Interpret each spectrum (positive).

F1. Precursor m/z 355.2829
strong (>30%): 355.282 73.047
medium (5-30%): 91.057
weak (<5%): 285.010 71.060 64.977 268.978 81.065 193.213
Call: Likely siloxane background ion. RT 13.8 min.

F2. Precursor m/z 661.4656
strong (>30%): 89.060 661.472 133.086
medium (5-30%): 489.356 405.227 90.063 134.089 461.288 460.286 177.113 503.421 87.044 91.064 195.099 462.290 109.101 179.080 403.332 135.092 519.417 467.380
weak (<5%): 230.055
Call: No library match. No confident formula. By mass alone: 133.086 C6H13O3+, 109.101 C8H13+, 89.060 C4H9O2+, 87.044 C4H7O2+. Possible markers: 133.086 (polyethylene glycol unit), 89.060 (polyethylene glycol unit). RT 12.7 min.

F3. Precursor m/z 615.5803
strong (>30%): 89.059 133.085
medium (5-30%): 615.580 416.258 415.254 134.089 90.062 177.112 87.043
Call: The ion is C38H76N2NaO2+. Another ion of the same compound would help confirm this. RT 13.6 min.

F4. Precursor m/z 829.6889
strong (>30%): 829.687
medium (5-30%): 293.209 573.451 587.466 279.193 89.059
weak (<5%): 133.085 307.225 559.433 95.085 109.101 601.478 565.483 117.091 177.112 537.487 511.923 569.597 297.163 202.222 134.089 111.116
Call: Best ion formula, uncertain: C50H94NaO7+. RT 13.6 min.
Peaks:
- m/z 829.687 C50H94NaO7+ precursor
- m/z 601.478 C36H66NaO5+
- m/z 587.466 C35H64NaO5+
- m/z 573.451 C34H62NaO5+
- m/z 565.483 C35H65O5+
- m/z 559.433 C33H60NaO5+
- m/z 307.225 C17H32NaO3+
- m/z 293.209 C16H30NaO3+
- m/z 279.193 C15H28NaO3+
- m/z 117.091 C6H13O2+
- m/z 111.116 C8H15+
- m/z 109.101 C8H13+
- m/z 95.085 C7H11+

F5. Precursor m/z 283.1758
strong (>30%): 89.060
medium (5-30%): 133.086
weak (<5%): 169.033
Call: Best ion formula, uncertain: C12H27O7+. May be an in-source fragment. RT 13.8 min.
Peaks:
- m/z 133.086 C6H13O3+
- m/z 89.060 C4H9O2+

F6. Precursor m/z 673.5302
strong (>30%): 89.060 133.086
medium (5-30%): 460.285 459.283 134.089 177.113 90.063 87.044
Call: Best ion formula, uncertain: C34H74NO11+. The selected precursor is its M+1 isotope peak. RT 13.9 min.

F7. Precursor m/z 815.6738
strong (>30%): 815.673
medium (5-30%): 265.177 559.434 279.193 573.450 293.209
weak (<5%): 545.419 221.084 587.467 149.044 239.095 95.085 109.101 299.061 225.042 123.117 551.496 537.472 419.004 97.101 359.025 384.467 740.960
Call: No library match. No confident formula. By mass alone: 123.117 C9H15+, 109.101 C8H13+, 95.085 C7H11+. RT 13.2 min.

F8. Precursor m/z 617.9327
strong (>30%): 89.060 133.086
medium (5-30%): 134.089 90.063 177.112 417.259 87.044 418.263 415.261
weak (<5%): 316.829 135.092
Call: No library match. No confident formula. By mass alone: 133.086 C6H13O3+, 89.060 C4H9O2+, 87.044 C4H7O2+. Possible markers: 133.086 (polyethylene glycol unit), 89.060 (polyethylene glycol unit). RT 12.7 min.

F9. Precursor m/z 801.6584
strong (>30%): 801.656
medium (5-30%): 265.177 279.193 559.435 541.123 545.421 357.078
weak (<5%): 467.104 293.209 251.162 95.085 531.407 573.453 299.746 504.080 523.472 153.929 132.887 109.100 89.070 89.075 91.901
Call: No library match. No confident formula. By mass alone: 95.085 C7H11+, 89.070 C3H9N2O+. RT 13.8 min.

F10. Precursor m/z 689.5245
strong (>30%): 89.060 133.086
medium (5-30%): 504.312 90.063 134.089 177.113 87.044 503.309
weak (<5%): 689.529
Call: C34H74NO12+; most likely C34H70O12 as [M+NH4]+. No structure assigned. Likely class: Organooxygen compounds. The selected precursor is its M+1 isotope peak. RT 14.0 min.

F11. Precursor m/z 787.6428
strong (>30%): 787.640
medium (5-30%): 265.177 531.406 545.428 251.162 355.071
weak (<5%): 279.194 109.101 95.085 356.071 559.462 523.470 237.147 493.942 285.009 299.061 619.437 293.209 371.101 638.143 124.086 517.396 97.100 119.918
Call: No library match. No confident formula. By mass alone: 124.086 C6H10N3+, 109.101 C8H13+, 95.085 C7H11+. RT 13.5 min.

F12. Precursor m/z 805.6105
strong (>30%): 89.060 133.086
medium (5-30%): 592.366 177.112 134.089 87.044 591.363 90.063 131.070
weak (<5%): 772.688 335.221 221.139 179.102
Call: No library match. No confident formula. By mass alone: 133.086 C6H13O3+, 89.060 C4H9O2+, 87.044 C4H7O2+. Possible markers: 133.086 (polyethylene glycol unit), 89.060 (polyethylene glycol unit). RT 13.8 min.

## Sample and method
Sample origin: Burkholderia
MS platform: Orbitrap ID-X
Run details: medium: 2S4G; method: Orbitrap ID-X LC-MS/MS; extract: butanol
Data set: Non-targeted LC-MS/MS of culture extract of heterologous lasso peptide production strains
